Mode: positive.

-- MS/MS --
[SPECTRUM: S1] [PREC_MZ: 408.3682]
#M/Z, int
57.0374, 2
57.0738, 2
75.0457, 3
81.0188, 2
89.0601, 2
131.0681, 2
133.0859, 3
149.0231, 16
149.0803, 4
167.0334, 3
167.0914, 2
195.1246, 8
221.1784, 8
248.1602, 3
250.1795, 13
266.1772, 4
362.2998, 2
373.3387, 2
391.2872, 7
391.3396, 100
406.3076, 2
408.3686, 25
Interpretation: Ion formula probably C22H50NO5+. Elutes at 179 s.
Chance of each structure for C22H46O5 [M+NH4]+: 21% 2-[2-[2-(2-tetradecoxyethoxy)ethoxy]ethoxy]ethanol, CCCCCCCCCCCCCCOCCOCCOCCOCCO; 14% CC(C)CCCC(C)CCCC(C)CCCOCC(O)COCC(O)CO; 3% 3-(3-hexadecoxy-2-hydroxypropoxy)propane-1,2-diol, CCCCCCCCCCCCCCCCOCC(O)COCC(O)CO; 62% something else
Assigned peaks: m/z 149.0803 C6H13O4+; m/z 391.3396 C22H47O5+ (loss of NH3); m/z 408.3686 C22H50NO5+ precursor

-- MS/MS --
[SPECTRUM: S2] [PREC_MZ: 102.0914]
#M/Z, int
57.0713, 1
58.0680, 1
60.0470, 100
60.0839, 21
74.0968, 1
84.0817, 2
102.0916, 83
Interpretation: Ion formula probably C5H12NO+. Elutes at 76 s.

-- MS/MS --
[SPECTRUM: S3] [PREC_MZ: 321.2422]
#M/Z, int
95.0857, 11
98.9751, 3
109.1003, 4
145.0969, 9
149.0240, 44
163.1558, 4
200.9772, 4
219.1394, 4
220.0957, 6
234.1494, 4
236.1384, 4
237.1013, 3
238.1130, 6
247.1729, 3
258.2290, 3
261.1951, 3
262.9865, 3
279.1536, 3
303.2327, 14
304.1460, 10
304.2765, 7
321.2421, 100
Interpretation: Ion formula C20H33O3+; adduct and structure open. May be an in-source fragment. Elutes at 125 s.

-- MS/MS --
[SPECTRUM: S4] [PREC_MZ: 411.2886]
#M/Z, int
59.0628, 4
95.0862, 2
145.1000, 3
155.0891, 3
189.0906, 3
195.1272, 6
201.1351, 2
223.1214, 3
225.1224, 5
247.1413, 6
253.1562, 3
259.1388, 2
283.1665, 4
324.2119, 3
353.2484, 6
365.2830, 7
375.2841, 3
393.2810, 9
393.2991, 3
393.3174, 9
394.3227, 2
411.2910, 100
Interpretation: Ion formula C27H39O3+; adduct and structure open. Elutes at 92 s.

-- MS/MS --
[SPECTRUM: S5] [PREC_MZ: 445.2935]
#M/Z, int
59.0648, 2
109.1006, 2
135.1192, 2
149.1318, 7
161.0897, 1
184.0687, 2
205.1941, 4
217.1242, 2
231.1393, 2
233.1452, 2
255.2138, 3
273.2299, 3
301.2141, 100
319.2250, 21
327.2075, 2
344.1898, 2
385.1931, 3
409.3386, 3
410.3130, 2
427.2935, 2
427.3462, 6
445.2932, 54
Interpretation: Ion formula probably C27H41O5+. Another ion of the same compound would help confirm this. Elutes at 110 s.
Assigned peaks: m/z 149.1318 C11H17+; m/z 301.2141 C20H29O2+; m/z 319.2250 C20H31O3+; m/z 445.2932 C27H41O5+ precursor

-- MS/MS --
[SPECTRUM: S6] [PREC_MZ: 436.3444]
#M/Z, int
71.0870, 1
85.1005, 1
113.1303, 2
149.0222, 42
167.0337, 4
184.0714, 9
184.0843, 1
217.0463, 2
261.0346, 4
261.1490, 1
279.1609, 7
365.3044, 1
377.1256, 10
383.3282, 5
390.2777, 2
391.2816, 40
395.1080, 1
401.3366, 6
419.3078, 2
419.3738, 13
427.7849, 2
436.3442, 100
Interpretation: Ion formula probably C26H46NO4+. This scan alone may not settle the call. Elutes at 205 s.
Assigned peaks: m/z 149.0222 C8H5O3+; m/z 167.0337 C8H7O4+; m/z 279.1609 C16H23O4+; m/z 391.2816 C24H39O4+ (loss of C2H7N); m/z 436.3442 C26H46NO4+ precursor

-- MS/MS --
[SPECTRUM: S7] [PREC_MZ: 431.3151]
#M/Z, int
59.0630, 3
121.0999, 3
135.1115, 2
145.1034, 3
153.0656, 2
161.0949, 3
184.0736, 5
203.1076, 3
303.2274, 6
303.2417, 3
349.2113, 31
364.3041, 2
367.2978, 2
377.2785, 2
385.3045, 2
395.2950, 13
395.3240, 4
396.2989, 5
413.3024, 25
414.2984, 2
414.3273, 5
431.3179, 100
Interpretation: Ion formula probably C27H43O4+. Elutes at 110 s.

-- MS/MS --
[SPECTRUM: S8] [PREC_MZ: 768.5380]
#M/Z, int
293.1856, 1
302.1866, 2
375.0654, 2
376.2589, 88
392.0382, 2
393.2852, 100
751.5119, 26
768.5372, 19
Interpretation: [2M+NH4]+ of C21H33N3O3; best candidate, uncertain: CC(C)(C)C(=O)Nc1cc(NC(=O)C(C)(C)C)cc(NC(=O)C(C)(C)C)c1. Likely class: Benzene and substituted derivatives. Another ion of the same compound would help confirm this. Elutes at 33 s.
Assigned peaks: m/z 376.2589 C21H34N3O3+; m/z 393.2852 C21H37N4O3+; m/z 751.5119 C42H67N6O6+ (loss of NH3); m/z 768.5372 C42H70N7O6+ precursor

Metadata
Sample origin: Mus musculus
Method: QTOF positive mode
Genotype: wild type
Material: macrophages
Study: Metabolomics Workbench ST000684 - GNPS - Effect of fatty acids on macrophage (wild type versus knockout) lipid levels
Tags: Metabolomics Workbench, ST000684, MS analysis
Accession: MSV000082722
